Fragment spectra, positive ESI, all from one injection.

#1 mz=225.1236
58.0650,100 = C3H8N+
168.0695,48
84.0445,38 = C4H6NO+
86.0967,37 = C5H12N+
225.1261,25
111.0552,15 = C5H7N2O+
Assignment: The ion is C11H17N2O3+. This scan alone may not settle the call. Estimated probability 0.97. The spectrum may be mixed. RT 844 s. CE 50.

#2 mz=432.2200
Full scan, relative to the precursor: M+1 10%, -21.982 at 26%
70.0652,100 = C4H8N+
86.0601,63 = C4H8NO+
84.0440,52 = C4H6NO+
432.2216,42 = C16H30N7O7+ precursor
72.0673,38
133.0289,32 = C8H5O2+
Assignment: Best ion formula, uncertain: C16H30N7O7+. This ion alone may not settle the call. Estimated probability 0.87. RT 854 s. CE 50.

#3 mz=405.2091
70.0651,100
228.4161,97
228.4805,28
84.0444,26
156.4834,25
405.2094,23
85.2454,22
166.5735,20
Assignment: The ion is C15H29N6O7+. This scan alone may not settle the call. Some main peaks are unassigned, so the spectrum may be mixed. RT 858 s. CE 50.

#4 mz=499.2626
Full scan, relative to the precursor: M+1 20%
70.0650,100 = C4H8N+
499.2620,35 = C20H35N8O7+ precursor
112.0866,23 = C5H10N3+
169.1090,20 = C7H13N4O+
66.0036,15
Assignment: The ion is C20H35N8O7+. Likely class: Polypeptides. This scan alone may not settle the call. Estimated probability 0.97. RT 869 s. CE 50.

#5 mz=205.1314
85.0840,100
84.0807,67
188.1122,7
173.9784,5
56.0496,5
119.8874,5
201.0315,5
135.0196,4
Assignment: Fragments with one fitting formula: 84.0807 C5H10N+, 56.0496 C3H6N+. The spectrum may be mixed. RT 910 s. CE 50.

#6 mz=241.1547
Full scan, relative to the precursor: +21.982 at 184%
72.0807,100 = C4H10N+
86.0965,66 = C5H12N+
70.0652,63 = C4H8N+
82.0653,62 = C5H8N+
79.0355,30
180.8957,30
Assignment: Ion C12H21N2O3+, likely [M+H]+ of C12H20N2O3; structure open. Likely class: Carboxylic acids and derivatives. Estimated probability 0.85. RT 930 s. CE 50.

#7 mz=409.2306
70.0653,100 = C4H8N+
110.0715,71 = C5H8N3+
112.0867,39 = C5H10N3+
396.4616,27
226.2425,26
121.9235,24
175.1199,24
285.6918,23
Assignment: Ion C17H29N8O4+, likely [M+H]+ of C17H28N8O4; structure open. Estimated probability 0.93. RT 942 s. CE 50.
Possible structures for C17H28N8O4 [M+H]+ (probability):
  NC(N)=NCCCC(NC(=O)C(Cc1cnc[nH]1)NC(=O)C1CCCN1)C(=O)O (0.16)
  NC(N)=NCCCC(N)C(=O)NC(Cc1cnc[nH]1)C(=O)N1CCCC1C(=O)O (0.08)
  something else (0.76)

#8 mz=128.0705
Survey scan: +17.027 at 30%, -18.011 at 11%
82.0651,100 = C5H8N+ loss of CH2O2
128.0707,29 = C6H10NO2+ precursor
70.0651,18 = C4H8N+ loss of C2H2O2
100.0754,18 = C5H10NO+ loss of CO
86.0606,14 = C4H8NO+ loss of C2H2O
55.0542,12 = C4H7+ loss of C2H3NO2
Assignment: Ion C6H10NO2+, likely [M+H]+ of C6H9NO2; structure open. Likely class: Carboxylic acids and derivatives. Estimated probability 0.89. RT 950 s. CE 50.

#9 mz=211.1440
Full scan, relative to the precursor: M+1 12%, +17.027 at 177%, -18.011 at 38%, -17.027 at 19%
70.0651,100 = C4H8N+
98.0599,97 = C5H8NO+
72.0808,22 = C4H10N+
100.8029,17
50.6639,16
60.2849,16
54.3015,15
Assignment: The ion is C11H19N2O2+. Likely class: Carboxylic acids and derivatives. Estimated probability 1.00. RT 950 s. CE 50.

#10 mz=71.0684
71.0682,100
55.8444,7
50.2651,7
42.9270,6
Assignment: The ion is C4H8N+. What was isolated is the M+1 isotope of that ion. RT 989 s. CE 50.

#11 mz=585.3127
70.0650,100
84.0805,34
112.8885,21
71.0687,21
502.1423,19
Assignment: Fragments with one fitting formula: 84.0805 C5H10N+, 70.0650 C4H8N+. RT 1021 s. CE 50.

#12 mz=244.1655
70.0652,100 = C4H8N+
84.0808,38 = C5H10N+
113.9679,16
141.1467,15
Assignment: Ion C11H22N3O3+, likely [M+H]+ of C11H21N3O3; structure open. Likely class: Carboxylic acids and derivatives. Estimated probability 0.74. The spectrum may be mixed. RT 1049 s. CE 50.
Possible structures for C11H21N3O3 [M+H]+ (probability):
  Lysylproline, NCCCCC(N)C(=O)N1CCCC1C(=O)O (0.13)
  prolyllysine, NCCCCC(NC(=O)C1CCCN1)C(=O)O (0.11)
  N6-Prolyl-Lysine, NC(CCCCNC(=O)C1CCCN1)C(=O)O (0.07)
  something else (0.69)

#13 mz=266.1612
110.0708,100 = C5H8N3+
84.0811,96 = C5H10N+
54.4274,74
66.2389,69
Assignment: Best ion formula, uncertain: C12H20N5O2+. This ion alone may not settle the call. Estimated probability 0.83. RT 1083 s. CE 50.

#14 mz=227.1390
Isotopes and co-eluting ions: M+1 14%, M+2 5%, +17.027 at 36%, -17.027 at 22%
181.1339,100 = C10H17N2O+ loss of CH2O2
70.0650,79 = C4H8N+
153.1387,60 = C9H17N2+ loss of C2H2O3
113.3108,43
121.4196,42
64.4579,39
79.4507,37
Assignment: Ion C11H19N2O3+, likely [M+H]+ of C11H18N2O3; structure open. Likely class: Carboxylic acids and derivatives. Estimated probability 0.71. RT 1089 s. CE 50.

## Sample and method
Organism or sample type: Escherichia coli
MS platform: Thermo Orbitrap Exploris 240
Time: 4 h
Strain: clinical isolate
Dose: 4x MIC
Material: culture supernatant
Data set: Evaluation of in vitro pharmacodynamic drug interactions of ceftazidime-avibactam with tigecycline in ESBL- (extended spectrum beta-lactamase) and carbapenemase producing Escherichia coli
